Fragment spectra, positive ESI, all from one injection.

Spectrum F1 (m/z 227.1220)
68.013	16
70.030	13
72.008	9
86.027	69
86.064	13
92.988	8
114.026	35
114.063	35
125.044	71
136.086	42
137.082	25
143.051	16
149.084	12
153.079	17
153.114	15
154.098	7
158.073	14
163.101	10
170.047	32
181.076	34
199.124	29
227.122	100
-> By mass alone: 68.013 C3H2NO+. No confident formula. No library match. Retention time: 122 s.

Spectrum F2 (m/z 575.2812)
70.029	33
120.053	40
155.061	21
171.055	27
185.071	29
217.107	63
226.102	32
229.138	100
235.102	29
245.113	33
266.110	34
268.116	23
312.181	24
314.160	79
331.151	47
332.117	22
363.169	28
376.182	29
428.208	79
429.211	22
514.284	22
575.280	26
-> By mass alone: 155.061 C10H7N2+, 70.029 C3H4NO+. No confident formula. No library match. Retention time: 142 s.

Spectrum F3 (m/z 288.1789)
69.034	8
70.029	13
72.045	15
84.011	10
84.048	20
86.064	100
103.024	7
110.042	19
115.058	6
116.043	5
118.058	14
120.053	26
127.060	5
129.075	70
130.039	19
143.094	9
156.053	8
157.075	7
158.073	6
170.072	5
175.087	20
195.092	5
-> Likely magnesium adduct ion: MgC11H26N3O4+. Retention time: 142 s.

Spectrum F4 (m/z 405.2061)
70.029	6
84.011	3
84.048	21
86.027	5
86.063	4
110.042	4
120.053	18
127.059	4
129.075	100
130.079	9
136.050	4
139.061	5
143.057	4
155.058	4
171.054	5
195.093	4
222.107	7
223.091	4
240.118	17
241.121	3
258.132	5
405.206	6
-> Likely magnesium adduct ion: MgC14H34N2O8Na+. Retention time: 137 s.

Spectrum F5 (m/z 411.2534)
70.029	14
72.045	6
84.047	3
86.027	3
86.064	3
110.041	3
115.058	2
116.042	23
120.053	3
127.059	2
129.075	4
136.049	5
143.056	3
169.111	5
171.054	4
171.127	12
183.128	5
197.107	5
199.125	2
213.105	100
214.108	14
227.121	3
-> By mass alone: 72.045 C3H6NO+, 70.029 C3H4NO+. No confident formula. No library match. Retention time: 119 s.

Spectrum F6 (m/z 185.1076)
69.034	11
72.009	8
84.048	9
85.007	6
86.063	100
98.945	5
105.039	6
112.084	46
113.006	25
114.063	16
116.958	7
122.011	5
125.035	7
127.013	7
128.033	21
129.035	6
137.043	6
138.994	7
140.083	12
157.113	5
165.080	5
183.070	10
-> No confident formula. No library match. Retention time: 129 s.

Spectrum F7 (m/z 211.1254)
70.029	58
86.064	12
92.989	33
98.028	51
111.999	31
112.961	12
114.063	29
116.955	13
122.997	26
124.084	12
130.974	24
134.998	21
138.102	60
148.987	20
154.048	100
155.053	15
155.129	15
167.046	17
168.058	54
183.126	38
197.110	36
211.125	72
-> No confident formula. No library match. Retention time: 115 s.

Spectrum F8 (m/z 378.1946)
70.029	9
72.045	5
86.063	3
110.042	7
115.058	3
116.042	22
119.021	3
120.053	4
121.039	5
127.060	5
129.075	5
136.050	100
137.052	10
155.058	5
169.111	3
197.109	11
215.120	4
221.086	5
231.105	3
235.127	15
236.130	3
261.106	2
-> Likely magnesium adduct ion: MgC11H31N4O7Na+. Retention time: 108 s.

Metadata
Organism: Bacillus sp.
Instrument: impact HD
Medium: TSB
Extract: SPE HLB, 100% MeOH elution
Setting: human skin isolate
Material: culture extract of skin isolate
Dataset: Human Skin Microbiome Isolates
